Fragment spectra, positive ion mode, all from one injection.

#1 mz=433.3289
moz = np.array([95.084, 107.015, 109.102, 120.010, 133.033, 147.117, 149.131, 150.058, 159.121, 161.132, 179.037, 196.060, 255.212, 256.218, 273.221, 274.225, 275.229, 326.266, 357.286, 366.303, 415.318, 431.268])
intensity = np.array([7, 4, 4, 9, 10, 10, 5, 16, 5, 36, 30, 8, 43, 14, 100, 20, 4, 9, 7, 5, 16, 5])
Likely formula C27H44O4 ([M+H]+, ion C27H45O4+). This scan alone may not settle the call. RT 416 s.
Possible structures for C27H44O4 [M+H]+ (probability): Barbourgenin, CC1C2C(CC3C4CCC5CC(O)CCC5(C)C4CCC32C)OC12CCC(CO)CO2, p=0.05; CC1COC(C2(O)OC3CC4C5CCC6CC(O)CCC6(C)C5CCC4(C)C3C2C)C1, p=0.04; CC1COC2(OC3CC4C5CCC6CC(O)CCC6(C)C5CCC4(C)C3C2C)C(O)C1, p=0.04; something else, p=0.87
Peak assignments: 147.117 = C11H15+; 161.132 = C12H17+; 273.221 = C19H29O+; 415.318 = C27H43O3+ (loss of H2O)

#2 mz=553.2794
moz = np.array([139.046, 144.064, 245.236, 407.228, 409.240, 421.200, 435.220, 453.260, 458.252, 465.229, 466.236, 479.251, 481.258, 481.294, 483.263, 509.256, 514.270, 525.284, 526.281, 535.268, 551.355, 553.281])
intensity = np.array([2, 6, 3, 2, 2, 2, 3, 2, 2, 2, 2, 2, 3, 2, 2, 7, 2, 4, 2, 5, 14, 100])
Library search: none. No formula scored well. Neutral losses: H2O to 535.268, CO to 525.284. RT 422 s.

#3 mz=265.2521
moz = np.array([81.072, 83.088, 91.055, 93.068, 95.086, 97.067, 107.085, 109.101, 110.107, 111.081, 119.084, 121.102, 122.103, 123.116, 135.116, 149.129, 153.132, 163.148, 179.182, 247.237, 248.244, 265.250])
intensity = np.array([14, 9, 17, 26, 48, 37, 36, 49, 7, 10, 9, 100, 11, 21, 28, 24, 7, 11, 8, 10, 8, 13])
Ion formula C18H33O+; adduct and structure open. This scan alone may not settle the call. RT 424 s.
Peak assignments: 91.055 = C7H7+; 95.086 = C7H11+; 107.085 = C8H11+; 109.101 = C8H13+; 111.081 = C7H11O+; 121.102 = C9H13+; 123.116 = C9H15+; 135.116 = C10H15+; 163.148 = C12H19+; 265.250 = precursor

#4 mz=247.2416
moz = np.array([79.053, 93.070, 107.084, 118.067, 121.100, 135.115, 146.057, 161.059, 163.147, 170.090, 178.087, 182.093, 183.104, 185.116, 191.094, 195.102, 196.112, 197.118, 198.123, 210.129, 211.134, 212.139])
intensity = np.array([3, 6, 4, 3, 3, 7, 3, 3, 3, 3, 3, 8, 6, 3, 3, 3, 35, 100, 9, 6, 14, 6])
Best ion formula, uncertain: C18H31+. This ion alone may not settle the call. Much of the strong signal is not assigned to this ion. RT 427 s.

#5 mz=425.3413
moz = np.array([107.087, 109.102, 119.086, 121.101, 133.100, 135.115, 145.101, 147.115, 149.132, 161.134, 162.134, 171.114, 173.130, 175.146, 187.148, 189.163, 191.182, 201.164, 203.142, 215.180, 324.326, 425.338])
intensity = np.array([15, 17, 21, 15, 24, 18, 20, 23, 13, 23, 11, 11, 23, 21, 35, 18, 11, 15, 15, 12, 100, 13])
Best ion formula, uncertain: C29H45O2+. RT 430 s.

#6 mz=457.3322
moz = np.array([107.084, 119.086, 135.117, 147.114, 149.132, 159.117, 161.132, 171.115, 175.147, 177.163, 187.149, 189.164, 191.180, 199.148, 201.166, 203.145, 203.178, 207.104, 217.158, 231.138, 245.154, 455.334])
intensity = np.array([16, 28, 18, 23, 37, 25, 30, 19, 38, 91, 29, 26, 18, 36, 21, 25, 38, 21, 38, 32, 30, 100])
Best ion formula, uncertain: C29H45O4+. RT 430 s.
Possible structures for C29H44O4 [M+H]+ (probability): CC12CCC(C(=O)O)CC1C1=CC(=O)C3C4(C)CCC(O)C(C)(C)C4CCC3(C)C1(C)CC2, p=0.26; CC(C)=CCCC1=C2C(CC3(C)C2CC(O)C2C4(C)CCC(O)C(C)C4CCC23C)OC1=O, p=0.11; 30-Norhederagenin, C=C1CCC2(C(=O)O)CCC3(C)C(=CCC4C5(C)CCC(O)C(C)(CO)C5CCC43C)C2C1, p=0.05; COC(=O)C1CCC2(C)CCC3C(=CC(=O)C4C3(C)CCC3C(C)(C)C(O)CCC34C)C2C1, p=0.03; something else, p=0.55
Peak assignments: 119.086 = C9H11+; 135.117 = C10H15+; 149.132 = C11H17+; 159.117 = C12H15+; 161.132 = C12H17+; 175.147 = C13H19+; 177.163 = C13H21+; 189.164 = C14H21+; 191.180 = C14H23+; 199.148 = C15H19+; 203.178 = C15H23+; 217.158 = C15H21O+; 231.138 = C15H19O2+; 245.154 = C16H21O2+

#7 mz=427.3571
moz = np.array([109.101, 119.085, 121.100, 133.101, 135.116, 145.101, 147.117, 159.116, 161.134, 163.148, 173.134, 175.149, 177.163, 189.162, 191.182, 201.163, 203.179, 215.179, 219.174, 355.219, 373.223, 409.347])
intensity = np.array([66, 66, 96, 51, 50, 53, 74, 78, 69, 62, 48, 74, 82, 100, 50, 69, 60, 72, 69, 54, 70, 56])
Ion formula C29H47O2+; adduct and structure open. RT 437 s.
Peak assignments: 109.101 = C8H13+; 119.085 = C9H11+; 121.100 = C9H13+; 133.101 = C10H13+; 135.116 = C10H15+; 145.101 = C11H13+; 147.117 = C11H15+; 159.116 = C12H15+; 163.148 = C12H19+; 177.163 = C13H21+; 201.163 = C15H21+; 203.179 = C15H23+; 215.179 = C16H23+; 219.174 = C15H23O+; 409.347 = C29H45O+ (loss of H2O)

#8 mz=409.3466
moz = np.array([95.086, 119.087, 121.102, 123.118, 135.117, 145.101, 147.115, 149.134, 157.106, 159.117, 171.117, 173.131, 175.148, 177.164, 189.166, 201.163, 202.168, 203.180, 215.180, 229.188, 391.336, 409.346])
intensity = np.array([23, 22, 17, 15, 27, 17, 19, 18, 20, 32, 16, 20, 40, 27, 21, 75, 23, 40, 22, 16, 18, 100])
Ion formula C29H45O+; adduct and structure open. This scan alone may not settle the call. RT 448 s.

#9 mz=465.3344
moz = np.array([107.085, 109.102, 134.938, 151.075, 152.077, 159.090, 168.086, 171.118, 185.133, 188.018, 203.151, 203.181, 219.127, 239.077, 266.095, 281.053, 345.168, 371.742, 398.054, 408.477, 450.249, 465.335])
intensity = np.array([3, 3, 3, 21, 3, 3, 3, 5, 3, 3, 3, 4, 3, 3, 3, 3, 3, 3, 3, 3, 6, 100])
Ion formula C29H46NaO3+; adduct and structure open. This ion alone may not settle the call. RT 460 s.

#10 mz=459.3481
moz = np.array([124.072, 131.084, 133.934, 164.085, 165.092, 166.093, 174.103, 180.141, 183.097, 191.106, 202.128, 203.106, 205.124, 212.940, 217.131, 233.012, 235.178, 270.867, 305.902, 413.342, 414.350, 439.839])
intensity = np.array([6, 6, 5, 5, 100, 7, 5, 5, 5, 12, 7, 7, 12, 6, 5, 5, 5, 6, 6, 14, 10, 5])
Best ion formula, uncertain: C29H47O4+. RT 510 s.

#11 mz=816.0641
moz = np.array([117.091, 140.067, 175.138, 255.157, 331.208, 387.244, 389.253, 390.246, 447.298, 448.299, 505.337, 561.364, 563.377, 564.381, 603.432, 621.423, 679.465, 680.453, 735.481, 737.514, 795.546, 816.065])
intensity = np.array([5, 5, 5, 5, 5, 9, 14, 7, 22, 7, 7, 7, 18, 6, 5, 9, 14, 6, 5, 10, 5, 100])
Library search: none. No formula scored well. By mass alone: 117.091 C6H13O2+. RT 561 s.

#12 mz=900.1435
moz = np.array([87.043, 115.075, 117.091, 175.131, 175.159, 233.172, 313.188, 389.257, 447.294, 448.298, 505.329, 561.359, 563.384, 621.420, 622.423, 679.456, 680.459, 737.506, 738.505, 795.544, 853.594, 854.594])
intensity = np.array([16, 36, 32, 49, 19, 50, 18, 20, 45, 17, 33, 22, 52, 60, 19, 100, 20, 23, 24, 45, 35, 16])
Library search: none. No formula scored well. By mass alone: 117.091 C6H13O2+, 87.043 C4H7O2+. RT 590 s.

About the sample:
Organism or sample type: Mus musculus
Mass spectrometer: impact
Run details: extract: methanol-water (1:1); health: healthy; method: C18 RP-UHPLC, Bruker Maxis Impact, positive ESI; material: caecum tissue
Dataset: SEED Grants - Intestinal FXR agonism protects against colon cancer via secondary metabolites communication
